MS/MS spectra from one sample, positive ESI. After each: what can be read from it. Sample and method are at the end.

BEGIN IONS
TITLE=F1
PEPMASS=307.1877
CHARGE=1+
307.188 100 C16H28NaO4+ precursor
289.179 4
275.212 10
275.162 2 C15H24NaO3+ (loss of CH4O)
271.169 2
247.217 1
247.170 2 C16H23O2+ (loss of H5NaO2)
205.159 3 C14H21O+ (loss of C2H7NaO3)
201.127 2 C14H17O+ (loss of C2H11NaO3)
127.075 2 C7H11O2+ (loss of C9H17NaO2)
121.101 2 C9H13+ (loss of C7H15NaO4)
116.107 2
107.085 2 C8H11+
105.070 2 C8H9+
END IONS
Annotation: Ion C16H28NaO4+, likely [M+Na]+ of C16H28O4; structure open. This scan alone may not settle the call. Observed at 487 s.

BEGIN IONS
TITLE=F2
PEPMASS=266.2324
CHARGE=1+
249.206 90 C13H29O4+ (loss of NH3)
175.133 10
173.154 26 C10H21O2+ (loss of C3H11NO2)
135.102 5 C6H15O3+ (loss of C7H17NO)
133.122 8 C7H17O2+ (loss of C6H15NO2)
117.091 100 C6H13O2+ (loss of C7H19NO2)
115.112 73 C7H15O+ (loss of C6H17NO3)
101.096 11 C6H13O+ (loss of C7H19NO3)
99.080 5 C6H11O+ (loss of C7H21NO3)
97.101 6 C7H13+ (loss of C6H19NO4)
75.100 11
END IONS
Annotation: [M+NH4]+ of C13H28O4; best candidate, uncertain: Tri(propylene glycol) butyl ether, CCCCOCC(C)OCC(C)OCC(C)O. Likely class: Organooxygen compounds. Observed at 488 s.
Possible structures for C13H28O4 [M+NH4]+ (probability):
- Tri(propylene glycol) butyl ether, CCCCOCC(C)OCC(C)OCC(C)O 69%
- 3-[3-(3-butoxypropoxy)propoxy]propan-1-ol, CCCCOCCCOCCCOCCCO 8%
- other 23%

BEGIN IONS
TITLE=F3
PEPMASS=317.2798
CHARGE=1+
173.118 19 C9H17O3+ (loss of C8H20N2)
172.133 100 C9H18NO2+ (loss of C8H19NO)
155.107 15 C9H15O2+ (loss of C8H22N2O)
109.101 8 C8H13+
81.070 7 C6H9+
END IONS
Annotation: Tentative composition C17H37N2O3+. This ion alone may not settle the call. Observed at 488 s.

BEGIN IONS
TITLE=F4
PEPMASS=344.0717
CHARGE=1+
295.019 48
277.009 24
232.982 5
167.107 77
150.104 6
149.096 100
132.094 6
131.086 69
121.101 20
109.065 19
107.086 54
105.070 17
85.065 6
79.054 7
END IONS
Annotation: By mass alone: 131.086 C10H11+, 121.101 C9H13+, 109.065 C7H9O+, 107.086 C8H11+, 105.070 C8H9+, 85.065 C5H9O+, 79.054 C6H7+. Tentative formulas, best first: C15H19ClNO4S+ (score 0.15, explains 100%). Observed at 489 s.

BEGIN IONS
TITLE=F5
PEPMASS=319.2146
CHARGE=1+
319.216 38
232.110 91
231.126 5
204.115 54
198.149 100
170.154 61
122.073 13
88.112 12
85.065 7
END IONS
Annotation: By mass alone: 170.154 C10H20NO+, 88.112 C5H14N+, 85.065 C5H9O+. Tentative formulas, best first: C16H32ClN2O2+ (score 0.11, explains 84%). Observed at 492 s.

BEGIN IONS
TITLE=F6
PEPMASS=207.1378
207.138 24 C13H19O2+ precursor
189.164 26
189.127 100 C13H17O+ (loss of H2O)
171.117 19 C13H15+ (loss of 2 H2O)
165.128 10 C11H17O+ (loss of C2H2O)
163.095 12
161.132 12 C12H17+ (loss of CH2O2)
161.096 57 C11H13O+ (loss of C2H6O)
149.096 11 C10H13O+ (loss of C3H6O)
147.117 18 C11H15+ (loss of C2H4O2)
147.080 13 C10H11O+ (loss of C3H8O)
133.101 25 C10H13+ (loss of C3H6O2)
119.086 14 C9H11+ (loss of C4H8O2)
105.070 11 C8H9+ (loss of C5H10O2)
END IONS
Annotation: Ion C13H19O2+, likely [M+H]+ of C13H18O2; structure open. Observed at 492 s.

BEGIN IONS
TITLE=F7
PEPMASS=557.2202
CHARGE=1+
557.218 100 C24H38NaO13+ precursor
542.985 6
492.996 7
471.186 11 C22H31O11+ (loss of C2H7NaO2)
453.172 10
385.148 12 C16H26NaO9+ (loss of C8H12O4)
367.137 19 C16H24NaO8+ (loss of C8H14O5)
299.110 18 C12H20NaO7+
281.100 42 C12H18NaO6+
273.194 7
272.191 10
248.833 7
213.073 16 C8H14NaO5+
195.063 33 C8H12NaO4+
END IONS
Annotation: [M+Na]+ of C24H38O13, probably CC(O)CC(=O)OC(C)CC(=O)OC(C)CC(=O)OC(C)CC(=O)OC(C)CC(=O)OC(C)CC(=O)O. Likely class: Carboxylic acids and derivatives. Observed at 493 s.
Possible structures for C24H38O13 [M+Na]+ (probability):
- CC(O)CC(=O)OC(C)CC(=O)OC(C)CC(=O)OC(C)CC(=O)OC(C)CC(=O)OC(C)CC(=O)O 77%
- other 23%

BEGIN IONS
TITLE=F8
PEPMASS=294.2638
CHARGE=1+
294.264 6 C15H36NO4+ precursor
249.206 100 C13H29O4+ (loss of C2H7N)
173.154 97
171.138 7
117.091 33 C6H13O2+ (loss of C9H23NO2)
115.112 72 C7H15O+ (loss of C8H21NO3)
101.096 4 C6H13O+ (loss of C9H23NO3)
END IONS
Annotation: Ion C15H36NO4+, likely [M+NH4]+ of C15H32O4; structure open. Observed at 494 s.
Possible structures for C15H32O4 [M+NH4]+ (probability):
- 1-[2-[2-(2-ethoxypropoxy)propoxy]propoxy]butane, CCCCOCC(C)OCC(C)OCC(C)OCC 11%
- other 89%

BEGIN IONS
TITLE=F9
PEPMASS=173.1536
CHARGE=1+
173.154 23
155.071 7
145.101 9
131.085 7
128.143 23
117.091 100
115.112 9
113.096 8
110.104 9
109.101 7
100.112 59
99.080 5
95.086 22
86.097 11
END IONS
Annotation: Losses from the precursor: C4H8 to 117.091. By mass alone: 128.143 C8H18N+, 117.091 C6H13O2+, 115.112 C7H15O+, 113.096 C7H13O+, 100.112 C6H14N+, 99.080 C6H11O+. Observed at 494 s.

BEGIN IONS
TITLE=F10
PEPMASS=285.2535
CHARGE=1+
285.254 22 C16H33N2O2+ precursor
198.149 100 C11H20NO2+ (loss of C5H13N)
197.165 4 C11H21N2O+ (loss of C5H12O)
170.154 58 C10H20NO+ (loss of C6H13NO)
88.112 12 C5H14N+ (loss of C11H19NO2)
END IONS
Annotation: [M+H]+ of C16H32N2O2; best candidate, uncertain: N,N'-dipentylhexanediamide, CCCCCNC(=O)CCCCC(=O)NCCCCC. Likely class: Fatty Acyls. Observed at 495 s.
Possible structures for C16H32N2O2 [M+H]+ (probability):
- N,N'-dipentylhexanediamide, CCCCCNC(=O)CCCCC(=O)NCCCCC 59%
- N,N'-bis(3-methylbutyl)hexanediamide, CC(C)CCNC(=O)CCCCC(=O)NCCC(C)C 6%
- other 35%

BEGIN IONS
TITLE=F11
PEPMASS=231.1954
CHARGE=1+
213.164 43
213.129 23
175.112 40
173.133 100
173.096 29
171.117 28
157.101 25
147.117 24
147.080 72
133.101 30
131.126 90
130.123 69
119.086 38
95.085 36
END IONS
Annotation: Tentative composition C13H27O3+. This ion alone may not settle the call. Much of the strong signal is not assigned to this ion. Observed at 495 s.

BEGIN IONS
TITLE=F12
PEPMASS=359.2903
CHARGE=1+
341.279 11 C19H37N2O3+ (loss of H2O)
323.269 14 C19H35N2O2+ (loss of 2 H2O)
296.257 6
123.080 6 C8H11O+
121.101 7 C9H13+
119.086 5 C9H11+
116.071 6 C5H10NO2+
115.087 100 C5H11N2O+
109.102 7 C8H13+
109.065 10 C7H9O+
95.085 8 C7H11+
93.070 7 C7H9+
81.070 6 C6H9+
80.948 5
END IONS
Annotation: Tentatively 3-hydroxytetradecanoyl ornithine, CCCCCCCCCCCC(O)CC(=O)NC(CCCN)C(=O)O or a related isomer (C19H38N2O4, [M+H]+). Likely class: Carboxylic acids and derivatives. Observed at 496 s.
Possible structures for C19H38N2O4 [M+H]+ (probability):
- 3-hydroxytetradecanoyl ornithine, CCCCCCCCCCCC(O)CC(=O)NC(CCCN)C(=O)O 66%
- other 34%

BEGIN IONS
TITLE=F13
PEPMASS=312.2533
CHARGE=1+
277.180 6
267.195 18 C16H27O3+ (loss of C2H7N)
249.185 100 C16H25O2+ (loss of C2H9NO)
231.175 33 C16H23O+ (loss of C2H11NO2)
207.175 17 C14H23O+ (loss of C4H11NO2)
191.143 5
189.164 15
173.133 6
158.118 8 C8H16NO2+ (loss of C10H18O)
140.107 12
119.085 15 C9H11+ (loss of C9H23NO3)
109.101 6 C8H13+
107.086 5 C8H11+
95.086 7 C7H11+
END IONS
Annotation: Ion C18H34NO3+, likely [M+NH4]+ of C18H30O3; structure open. Observed at 498 s.

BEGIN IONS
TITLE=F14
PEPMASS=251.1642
251.161 20
233.154 20 C15H21O2+ (loss of H2O)
233.097 17
215.144 7 C15H19O+ (loss of 2 H2O)
209.096 76
191.143 14 C13H19O+ (loss of C2H4O2)
175.112 9 C12H15O+ (loss of C3H8O2)
173.132 8 C13H17+ (loss of C2H6O3)
169.122 9 C10H17O2+ (loss of C5H6O)
133.101 12 C10H13+ (loss of C5H10O3)
109.101 11 C8H13+ (loss of C7H10O3)
107.086 12 C8H11+ (loss of C7H12O3)
99.044 58 C5H7O2+ (loss of C10H16O)
83.086 100 C6H11+ (loss of C9H12O3)
END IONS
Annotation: Ion C15H23O3+, likely [M+H]+ of C15H22O3; structure open. Observed at 498 s.

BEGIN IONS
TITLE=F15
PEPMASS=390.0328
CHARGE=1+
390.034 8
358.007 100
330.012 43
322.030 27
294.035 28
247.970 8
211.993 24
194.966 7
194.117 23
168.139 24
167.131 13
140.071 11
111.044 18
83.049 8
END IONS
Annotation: Losses from the precursor: CH4O to 358.007, C2H4O2 to 330.012. By mass alone: 168.139 C10H18NO+, 140.071 C7H10NO2+, 111.044 C6H7O2+, 83.049 C5H7O+. Tentative formulas, best first: C16H18Cl2NO4S+ (score 0.15, explains 97%). Observed at 499 s.

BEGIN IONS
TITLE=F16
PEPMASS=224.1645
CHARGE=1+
224.164 100 C13H22NO2+ precursor
206.154 55 C13H20NO+ (loss of H2O)
200.973 10
177.956 6
165.055 20
164.106 15 C10H14NO+ (loss of C3H8O)
159.969 5
155.975 10
141.958 6
138.091 10 C8H12NO+ (loss of C5H10O)
121.065 11 C8H9O+ (loss of C5H13NO)
113.964 6
93.070 25 C7H9+ (loss of C6H13NO2)
79.054 5 C6H7+ (loss of C7H15NO2)
END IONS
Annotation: Ion C13H22NO2+, likely [M+H]+ of C13H21NO2; structure open. Observed at 502 s.

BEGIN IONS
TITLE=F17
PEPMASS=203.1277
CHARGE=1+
189.112 87 C9H17O4+ (loss of CH2)
171.102 10 C9H15O3+ (loss of CH4O)
161.081 53 C7H13O4+ (loss of C3H6)
157.086 45 C8H13O3+ (loss of C2H6O)
143.106 17 C8H15O2+ (loss of C2H4O2)
143.070 57 C7H11O3+ (loss of C3H8O)
139.075 45 C8H11O2+ (loss of C2H8O2)
129.055 42 C6H9O3+ (loss of C4H10O)
115.075 55 C6H11O2+ (loss of C4H8O2)
111.080 94 C7H11O+ (loss of C3H8O3)
111.044 70 C6H7O2+ (loss of C4H12O2)
101.060 11 C5H9O2+ (loss of C5H10O2)
97.065 10 C6H9O+ (loss of C4H10O3)
83.086 100 C6H11+ (loss of C4H8O4)
END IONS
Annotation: Ion C10H19O4+, likely [M+H]+ of C10H18O4; structure open. Observed at 502 s.

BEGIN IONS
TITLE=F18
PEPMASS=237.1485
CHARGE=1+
237.149 100 C14H21O3+ precursor
219.138 44 C14H19O2+ (loss of H2O)
195.138 44 C12H19O2+ (loss of C2H2O)
192.138 93
179.107 50 C11H15O2+ (loss of C3H6O)
177.127 40 C12H17O+ (loss of C2H4O2)
173.133 27 C13H17+ (loss of CH2O2 + H2O)
159.117 31 C12H15+ (loss of C2H6O3)
149.132 28 C11H17+ (loss of C3H4O3)
133.101 29 C10H13+ (loss of C4H8O3)
121.101 28 C9H13+ (loss of C5H8O3)
119.049 31 C8H7O+ (loss of C6H14O2)
109.065 27 C7H9O+ (loss of C7H12O2)
107.086 31 C8H11+ (loss of C6H10O3)
END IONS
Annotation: Ion C14H21O3+, likely [M+H]+ of C14H20O3; structure open. Observed at 504 s.
Possible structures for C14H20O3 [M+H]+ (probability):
- CC(=O)C=C(C)C12OOC(C=C1C)CC2(C)C 10%
- other 90%

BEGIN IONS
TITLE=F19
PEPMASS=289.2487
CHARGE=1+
271.170 6
271.132 4
245.175 9
244.191 23 C13H26NO3+ (loss of C2H7N)
212.165 100 C12H22NO2+ (loss of C3H11NO)
194.154 5 C12H20NO+ (loss of C3H13NO2)
167.143 6
166.159 9
149.133 10 C11H17+ (loss of C4H16N2O3)
125.096 5 C8H13O+ (loss of C7H20N2O2)
121.101 5 C9H13+ (loss of C6H20N2O3)
107.085 4 C8H11+ (loss of C7H22N2O3)
90.977 9
END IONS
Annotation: Tentative composition C15H33N2O3+. Observed at 505 s.

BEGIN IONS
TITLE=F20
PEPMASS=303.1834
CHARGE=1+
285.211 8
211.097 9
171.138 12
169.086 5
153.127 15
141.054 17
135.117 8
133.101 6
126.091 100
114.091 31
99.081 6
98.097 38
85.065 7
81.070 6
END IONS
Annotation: By mass alone: 171.138 C10H19O2+, 153.127 C10H17O+, 135.117 C10H15+, 133.101 C10H13+, 126.091 C7H12NO+, 114.091 C6H12NO+, 99.081 C6H11O+, 98.097 C6H12N+, 85.065 C5H9O+, 81.070 C6H9+. Observed at 507 s.

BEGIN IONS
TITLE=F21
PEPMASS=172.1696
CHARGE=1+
172.170 100 C10H22NO+ precursor
130.159 17 C8H20N+ (loss of C2H2O)
116.107 16 C6H14NO+ (loss of C4H8)
END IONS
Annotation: Ion C10H22NO+, likely [M+H]+ of C10H21NO; structure open. Likely class: Carboxylic acids and derivatives. Observed at 510 s.
Possible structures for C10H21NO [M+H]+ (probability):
- N,N-Dibutylacetamide, CCCCN(CCCC)C(C)=O 39%
- other 61%

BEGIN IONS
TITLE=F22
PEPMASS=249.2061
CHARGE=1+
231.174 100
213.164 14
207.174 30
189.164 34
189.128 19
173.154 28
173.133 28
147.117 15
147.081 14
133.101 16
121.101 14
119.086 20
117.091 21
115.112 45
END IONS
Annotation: Tentative composition C13H29O4+. This scan alone may not settle the call. Observed at 513 s.

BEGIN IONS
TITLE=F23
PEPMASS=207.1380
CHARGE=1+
207.138 100 C13H19O2+ precursor
189.128 42 C13H17O+ (loss of H2O)
175.075 90
171.117 35 C13H15+ (loss of 2 H2O)
165.128 20 C11H17O+ (loss of C2H2O)
151.076 60 C9H11O2+ (loss of C4H8)
149.096 51 C10H13O+ (loss of C3H6O)
147.117 55 C11H15+ (loss of C2H4O2)
134.068 47
133.065 25 C9H9O+ (loss of C4H10O)
119.086 58 C9H11+ (loss of C4H8O2)
117.070 56 C9H9+ (loss of C4H10O2)
107.086 30 C8H11+ (loss of C5H8O2)
100.076 24
END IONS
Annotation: Ion C13H19O2+, likely [M+H]+ of C13H18O2; structure open. Observed at 513 s.

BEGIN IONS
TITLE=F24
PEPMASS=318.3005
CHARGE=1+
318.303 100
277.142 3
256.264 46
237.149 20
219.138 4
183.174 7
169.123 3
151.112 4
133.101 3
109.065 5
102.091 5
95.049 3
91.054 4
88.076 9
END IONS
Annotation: By mass alone: 109.065 C7H9O+, 102.091 C5H12NO+, 95.049 C6H7O+, 91.054 C7H7+, 88.076 C4H10NO+. Observed at 515 s.

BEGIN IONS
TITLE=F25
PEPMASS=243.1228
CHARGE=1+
197.133 4
125.096 5 C8H13O+ (loss of C4H6O4)
113.060 100 C6H9O2+ (loss of C6H10O3)
END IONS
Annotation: Tentative composition C12H19O5+. This ion alone may not settle the call. Observed at 517 s.

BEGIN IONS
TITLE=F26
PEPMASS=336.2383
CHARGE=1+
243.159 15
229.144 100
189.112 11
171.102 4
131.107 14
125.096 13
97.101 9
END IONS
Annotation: Ion C16H34NO6+, likely [M+NH4]+ of C16H30O6; structure open. Much of the strong signal is not assigned to this ion. Observed at 517 s.

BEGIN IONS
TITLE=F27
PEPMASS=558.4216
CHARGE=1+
291.217 5 C15H31O5+
233.175 18 C12H25O4+
175.133 39 C9H19O3+
117.091 100 C6H13O2+
115.075 22 C6H11O2+
101.096 5 C6H13O+
99.080 5 C6H11O+
END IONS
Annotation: [M+NH4]+ of C27H56O10; best candidate, uncertain: PPG (9), CC(O)COC(C)COC(C)COC(C)COC(C)COC(C)COC(C)COC(C)COC(C)CO. Likely class: Organooxygen compounds. Observed at 520 s.
Possible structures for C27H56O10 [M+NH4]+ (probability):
- PPG (9), CC(O)COC(C)COC(C)COC(C)COC(C)COC(C)COC(C)COC(C)COC(C)CO 67%
- other 33%

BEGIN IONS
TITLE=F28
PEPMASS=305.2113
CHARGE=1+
305.211 14 C19H29O3+ precursor
287.201 88 C19H27O2+ (loss of H2O)
269.190 24 C19H25O+ (loss of 2 H2O)
259.206 12 C18H27O+ (loss of CH2O2)
245.190 29 C17H25O+ (loss of C2H4O2)
229.159 15 C16H21O+ (loss of C3H8O2)
228.196 100
227.180 18 C17H23+ (loss of C2H6O3)
201.164 15 C15H21+ (loss of C4H8O3)
196.170 13
157.101 14 C12H13+ (loss of C7H16O3)
143.086 14 C11H11+ (loss of C8H18O3)
119.086 13 C9H11+ (loss of C10H18O3)
95.086 13 C7H11+
END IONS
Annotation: The ion is C19H29O3+. Observed at 521 s.

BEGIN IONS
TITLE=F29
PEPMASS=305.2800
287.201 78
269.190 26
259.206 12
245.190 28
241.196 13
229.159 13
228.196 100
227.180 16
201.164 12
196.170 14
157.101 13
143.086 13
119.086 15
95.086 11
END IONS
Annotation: By mass alone: 95.086 C7H11+. Observed at 521 s.

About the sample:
Source given for the study: environmental samples
Mass spectrometer: Q Exactive
Study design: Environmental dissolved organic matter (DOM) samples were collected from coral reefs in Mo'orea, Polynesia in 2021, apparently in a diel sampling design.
Setting: coral reef
Material: reef water dissolved organic matter
Data set: Moorea2021 Diel PearlJam Recharge
Accession: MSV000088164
